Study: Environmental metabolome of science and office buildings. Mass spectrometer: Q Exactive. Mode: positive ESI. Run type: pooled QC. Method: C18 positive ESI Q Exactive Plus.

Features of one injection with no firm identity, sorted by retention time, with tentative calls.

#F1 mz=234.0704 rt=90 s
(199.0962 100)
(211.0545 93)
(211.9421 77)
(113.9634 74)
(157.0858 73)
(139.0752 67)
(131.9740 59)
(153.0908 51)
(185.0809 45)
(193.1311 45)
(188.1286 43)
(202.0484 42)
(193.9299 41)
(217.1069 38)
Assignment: Unassigned.

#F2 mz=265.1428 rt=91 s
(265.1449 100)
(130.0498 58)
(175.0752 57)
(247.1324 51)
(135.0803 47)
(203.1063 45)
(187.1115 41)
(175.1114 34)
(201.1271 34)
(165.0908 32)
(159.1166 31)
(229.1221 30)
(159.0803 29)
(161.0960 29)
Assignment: Mass differences fit H2O to 247.1324, 2 H2O to 229.1221, CH2O2 + H2O to 201.1271. Small ions: 159.1166 C12H15+, 135.0803 C9H11O+.

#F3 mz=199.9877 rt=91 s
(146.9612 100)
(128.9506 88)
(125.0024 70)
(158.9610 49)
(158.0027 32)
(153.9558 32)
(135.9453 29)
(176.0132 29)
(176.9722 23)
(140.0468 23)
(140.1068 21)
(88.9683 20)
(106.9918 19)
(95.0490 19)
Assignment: Probably not a sample metabolite as such: iron adduct ion, FeC5H8N2O3+. Estimated probability 0.95.

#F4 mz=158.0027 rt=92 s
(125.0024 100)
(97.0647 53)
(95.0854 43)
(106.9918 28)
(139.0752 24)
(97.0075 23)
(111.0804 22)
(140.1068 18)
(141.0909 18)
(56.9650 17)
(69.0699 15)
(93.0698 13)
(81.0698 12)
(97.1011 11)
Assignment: No annotation.

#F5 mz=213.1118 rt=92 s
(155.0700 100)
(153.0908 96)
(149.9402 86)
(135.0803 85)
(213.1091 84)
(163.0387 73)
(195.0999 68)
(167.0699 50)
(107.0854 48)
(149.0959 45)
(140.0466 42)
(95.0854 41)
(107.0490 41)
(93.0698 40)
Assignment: Mass differences fit C2H6O to 167.0699, C2H4O2 to 153.0908, CH2O2 + H2O to 149.0959. Small ions: 155.0700 C8H11O3+, 149.0959 C10H13O+, 135.0803 C9H11O+, 107.0854 C8H11+, 107.0490 C7H7O+, 95.0854 C7H11+, 93.0698 C7H9+.

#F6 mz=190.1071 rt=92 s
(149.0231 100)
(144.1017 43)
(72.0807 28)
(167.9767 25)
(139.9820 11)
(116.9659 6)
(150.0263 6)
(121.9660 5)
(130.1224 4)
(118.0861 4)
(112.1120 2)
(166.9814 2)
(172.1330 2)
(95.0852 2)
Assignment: Ion formula C8H16NO4+; adduct and structure open. Much of the strong signal is not assigned to this ion.

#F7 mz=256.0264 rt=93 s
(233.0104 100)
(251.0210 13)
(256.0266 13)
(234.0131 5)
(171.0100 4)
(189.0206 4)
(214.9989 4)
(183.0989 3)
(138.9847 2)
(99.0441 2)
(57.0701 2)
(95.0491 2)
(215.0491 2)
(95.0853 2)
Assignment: Probably not a sample metabolite as such: iron adduct ion, FeC9H14NO4+. Estimated probability 0.76.

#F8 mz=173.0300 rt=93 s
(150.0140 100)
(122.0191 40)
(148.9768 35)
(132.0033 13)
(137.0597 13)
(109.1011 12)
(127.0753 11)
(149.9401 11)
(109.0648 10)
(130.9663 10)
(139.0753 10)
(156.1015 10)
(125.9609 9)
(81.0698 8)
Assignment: No annotation.

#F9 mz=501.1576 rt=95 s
(501.1575 100) [C20H30NaO13+ precursor]
(137.0596 11) [C8H9O2+]
(317.0840 5) [C11H18NaO9+]
(369.1150 3) [C15H22NaO9+]
(471.1074 1)
(138.0630 1)
(169.0473 1) [C6H10NaO4+]
(275.0729 1) [C9H16NaO8+]
(140.0681 1)
(207.0626 1) [C9H12NaO4+]
(215.0527 1) [C7H12NaO6+]
Assignment: Tentatively Kelampayoside A, COc1cc(OC2OC(COC3OCC(O)(CO)C3O)C(O)C(O)C2O)cc(OC)c1OC or a related isomer (C20H30O13, [M+Na]+). Estimated probability 0.61.
Chance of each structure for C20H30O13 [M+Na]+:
Kelampayoside A, COc1cc(OC2OC(COC3OCC(O)(CO)C3O)C(O)C(O)C2O)cc(OC)c1OC, p=0.10
COc1cc(OC2OC(COC3OCC(O)C(O)C3O)C(O)C(O)C2O)cc(OC)c1OC, p=0.05
none of these, p=0.85

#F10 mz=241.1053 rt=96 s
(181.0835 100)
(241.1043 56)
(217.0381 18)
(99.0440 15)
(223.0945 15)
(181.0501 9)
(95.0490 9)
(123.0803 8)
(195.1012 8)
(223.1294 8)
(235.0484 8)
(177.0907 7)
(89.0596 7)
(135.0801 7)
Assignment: Mass differences fit H2O to 223.0945, C2H4O2 to 181.0835. Small ions: 135.0801 C9H11O+, 123.0803 C8H11O+, 99.0440 C5H7O2+, 95.0490 C6H7O+, 89.0596 C4H9O2+.

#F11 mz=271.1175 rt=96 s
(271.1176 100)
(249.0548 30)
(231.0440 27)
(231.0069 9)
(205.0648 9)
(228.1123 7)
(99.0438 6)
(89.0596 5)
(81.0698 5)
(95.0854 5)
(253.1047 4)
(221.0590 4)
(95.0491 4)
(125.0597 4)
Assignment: Ion formula C13H19O6+; adduct and structure open. This scan alone may not settle the call.

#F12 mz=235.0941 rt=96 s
(235.0934 100) [C11H16NaO4+ precursor]
(195.0873 16)
(212.9640 13)
(113.9636 9)
(211.9419 9)
(157.0854 8) [C8H13O3+]
(131.9743 8)
(193.9304 7)
(199.0959 7) [C10H15O4+]
(103.0388 6) [C4H7O3+]
(153.0908 6) [C9H13O2+]
(81.0697 5) [C6H9+]
(143.0697 5) [C7H11O3+]
(179.1056 5)
Assignment: C11H16NaO4+; most likely C11H16O4 as [M+Na]+. No structure assigned. This scan alone may not settle the call. Estimated probability 0.72.

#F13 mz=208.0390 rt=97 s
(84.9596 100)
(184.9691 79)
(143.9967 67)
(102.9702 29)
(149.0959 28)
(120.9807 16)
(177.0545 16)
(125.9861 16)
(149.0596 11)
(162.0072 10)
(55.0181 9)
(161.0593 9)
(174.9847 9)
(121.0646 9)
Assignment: Small ions: 55.0181 C3H3O+.

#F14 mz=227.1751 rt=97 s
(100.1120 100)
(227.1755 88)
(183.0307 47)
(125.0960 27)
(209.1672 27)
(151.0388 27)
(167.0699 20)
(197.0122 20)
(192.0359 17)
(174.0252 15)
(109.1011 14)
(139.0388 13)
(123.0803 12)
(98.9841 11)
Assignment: Tentative composition C12H23N2O2+.

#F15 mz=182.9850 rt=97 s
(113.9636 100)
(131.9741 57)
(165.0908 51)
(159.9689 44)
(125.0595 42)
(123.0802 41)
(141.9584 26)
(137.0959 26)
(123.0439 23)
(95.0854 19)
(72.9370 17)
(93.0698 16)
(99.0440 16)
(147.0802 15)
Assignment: Probably not a sample metabolite as such: iron adduct ion, FeC5H7N2O2+. Estimated probability 0.93.

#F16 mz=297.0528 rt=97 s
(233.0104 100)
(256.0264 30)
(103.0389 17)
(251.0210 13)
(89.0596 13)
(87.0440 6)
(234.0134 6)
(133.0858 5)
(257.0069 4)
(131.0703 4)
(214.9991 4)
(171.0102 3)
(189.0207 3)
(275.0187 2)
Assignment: Small ions: 103.0389 C4H7O3+, 89.0596 C4H9O2+, 87.0440 C4H7O2+.

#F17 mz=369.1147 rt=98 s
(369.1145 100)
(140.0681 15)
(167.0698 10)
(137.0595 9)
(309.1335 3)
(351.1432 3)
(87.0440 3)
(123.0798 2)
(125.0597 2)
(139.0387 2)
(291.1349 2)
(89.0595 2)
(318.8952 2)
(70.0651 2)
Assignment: Small ions: 139.0387 C7H7O3+, 125.0597 C7H9O2+, 89.0595 C4H9O2+, 87.0440 C4H7O2+, 70.0651 C4H8N+.

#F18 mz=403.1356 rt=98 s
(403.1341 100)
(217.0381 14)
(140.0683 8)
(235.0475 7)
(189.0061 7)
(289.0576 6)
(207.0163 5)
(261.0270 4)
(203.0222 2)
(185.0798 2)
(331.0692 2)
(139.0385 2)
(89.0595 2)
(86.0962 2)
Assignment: Small ions: 139.0385 C7H7O3+, 89.0595 C4H9O2+, 86.0962 C5H12N+.

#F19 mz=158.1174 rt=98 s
(125.0024 100)
(95.0854 81) [C7H11+]
(140.1068 52) [C8H14NO+]
(97.0647 49) [C6H9O+]
(141.0908 32) [C8H13O2+]
(106.9919 28)
(158.1171 27) [C8H16NO2+ precursor]
(97.1010 26) [C7H13+]
(97.0075 25)
(113.0595 17) [C6H9O2+]
(123.0803 17) [C8H11O+]
(81.0698 15) [C6H9+]
(69.0699 13) [C5H9+]
(111.0804 13) [C7H11O+]
Assignment: Ion formula C8H16NO2+; adduct and structure open. Estimated probability 0.99.

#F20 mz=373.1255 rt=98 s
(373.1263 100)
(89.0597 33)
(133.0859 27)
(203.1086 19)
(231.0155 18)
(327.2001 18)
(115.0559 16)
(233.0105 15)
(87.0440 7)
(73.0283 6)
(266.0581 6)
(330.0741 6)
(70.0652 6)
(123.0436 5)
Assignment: Small ions: 133.0859 C6H13O3+, 123.0436 C7H7O2+, 89.0597 C4H9O2+, 87.0440 C4H7O2+, 73.0283 C3H5O2+, 70.0652 C4H8N+.

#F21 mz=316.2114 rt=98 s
(102.0913 100) [C5H12NO+]
(316.2113 74) [C16H30NO5+ precursor]
(123.1167 22) [C9H15+]
(87.0440 10) [C4H7O2+]
(149.0595 9) [C9H9O2+]
(150.0628 8)
(216.1227 7) [C10H18NO4+]
(62.0602 6) [C2H8NO+]
(81.0698 4) [C6H9+]
(128.1068 4) [C7H14NO+]
(115.0388 4)
(175.0964 3)
(103.0945 3)
(84.0807 3)
Assignment: C16H30NO5+; most likely C16H29NO5 as [M+H]+. No structure assigned. Likely class: Fatty Acyls. Estimated probability 0.88.
Chance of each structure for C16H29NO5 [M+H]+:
COC(=O)CCC(=O)OCCN1C(C)(C)CC(O)CC1(C)C, p=0.11
CC1(C)CC(OC(=O)CCCC(=O)O)CC(C)(C)N1CCO (in silico), p=0.03
COC(=O)CCC(=O)OC1CC(C)(C)N(CCO)C(C)(C)C1 (in silico), p=0.03
none of these, p=0.83

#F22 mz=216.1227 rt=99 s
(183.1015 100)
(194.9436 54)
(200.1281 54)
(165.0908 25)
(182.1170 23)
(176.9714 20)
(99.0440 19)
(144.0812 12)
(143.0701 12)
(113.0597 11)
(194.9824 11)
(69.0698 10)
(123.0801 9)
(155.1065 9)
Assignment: Tentative composition C10H18NO4+.

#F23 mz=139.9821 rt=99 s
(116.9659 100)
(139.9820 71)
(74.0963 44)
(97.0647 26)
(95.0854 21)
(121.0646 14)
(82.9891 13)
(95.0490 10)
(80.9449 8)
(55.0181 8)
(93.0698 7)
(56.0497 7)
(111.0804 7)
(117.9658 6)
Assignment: No annotation.

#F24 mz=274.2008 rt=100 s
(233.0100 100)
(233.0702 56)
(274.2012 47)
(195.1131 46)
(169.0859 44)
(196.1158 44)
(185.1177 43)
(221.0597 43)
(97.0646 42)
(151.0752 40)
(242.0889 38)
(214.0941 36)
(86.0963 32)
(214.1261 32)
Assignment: Ion formula C14H28NO4+; adduct and structure open. This scan alone may not settle the call. Much of the strong signal is not assigned to this ion.

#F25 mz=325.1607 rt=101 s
(325.1636 100) [C15H26NaO6+ precursor]
(307.1516 10) [C15H24NaO5+]
(279.0192 8)
(87.0441 6) [C4H7O2+]
(265.1401 5) [C13H22NaO4+]
(280.1645 5)
(307.1165 5)
(89.0597 3) [C4H9O2+]
(99.0440 3) [C5H7O2+]
(139.0500 2)
(137.0595 1) [C8H9O2+]
(267.1216 1)
(86.0599 1)
(109.0647 1) [C7H9O+]
Assignment: C15H26NaO6+; most likely C15H26O6 as [M+Na]+. No structure assigned. This scan alone may not settle the call. Estimated probability 0.86.

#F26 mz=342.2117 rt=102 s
(297.1540 100) [C12H25O8+]
(103.0389 84) [C4H7O3+]
(181.0493 76) [C9H9O4+]
(163.0752 57) [C10H11O2+]
(89.0596 51) [C4H9O2+]
(105.0335 39) [C7H5O+]
(133.0858 37) [C6H13O3+]
(87.0440 22) [C4H7O2+]
(131.0702 21) [C6H11O3+]
(177.1123 20) [C8H17O4+]
(342.2090 19) [C14H32NO8+ precursor]
(269.1592 17) [C11H25O7+]
(175.0966 14) [C8H15O4+]
(147.0651 13) [C6H11O4+]
Assignment: C14H32NO8+; most likely C14H28O8 as [M+NH4]+. No structure assigned. Estimated probability 0.88.
Chance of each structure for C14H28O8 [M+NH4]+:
CCOC(=O)COCCOCCOCCOCCOCCO, p=0.12
none of these, p=0.88

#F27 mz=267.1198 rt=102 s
(267.1192 100) [C12H20NaO5+ precursor]
(89.0597 15) [C4H9O2+]
(73.0283 12) [C3H5O2+]
(99.0440 9) [C5H7O2+]
(207.0990 8) [C10H16NaO3+]
(249.1482 8)
(209.1170 7) [C12H17O3+]
(249.1098 7) [C12H18NaO4+]
(133.0859 6) [C6H13O3+]
(125.0597 5) [C7H9O2+]
(130.0497 5)
(244.8856 5)
(109.0646 4) [C7H9O+]
(95.0492 4) [C6H7O+]
Assignment: Tentative composition C12H20NaO5+. Estimated probability 0.61.

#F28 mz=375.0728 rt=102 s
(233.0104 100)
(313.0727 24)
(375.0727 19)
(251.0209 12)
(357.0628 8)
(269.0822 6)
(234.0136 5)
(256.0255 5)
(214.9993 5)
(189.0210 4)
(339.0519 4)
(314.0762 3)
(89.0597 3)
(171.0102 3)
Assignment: Tentative formulas, best first: C13H22NaO7P2+ (score 0.65, explains 90%). The first would be C13H22O7P2 as [M+Na]+. If C13H22NaO7P2+: assigned ions: 357.0628 C13H20NaO6P2+, 313.0727 C12H20NaO4P2+, 251.0209 C6H14NaO5P2+, 233.0104 C6H12NaO4P2+, 214.9993 C6H10NaO3P2+.

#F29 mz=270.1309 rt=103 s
(270.1307 100) [C11H21NNaO5+ precursor]
(89.0596 9) [C4H9O2+]
(197.1031 8)
(251.1257 7)
(95.0853 6) [C7H11+]
(99.0439 6) [C5H7O2+]
(123.0801 5) [C8H11O+]
(125.0595 5) [C7H9O2+]
(95.0490 5) [C6H7O+]
(81.0699 5) [C6H9+]
(247.0393 4)
(193.0855 4) [C11H13O3+]
(109.0646 4) [C7H9O+]
(109.1010 4) [C8H13+]
Assignment: Tentative composition C11H21NNaO5+. This ion alone may not settle the call. Estimated probability 0.87.
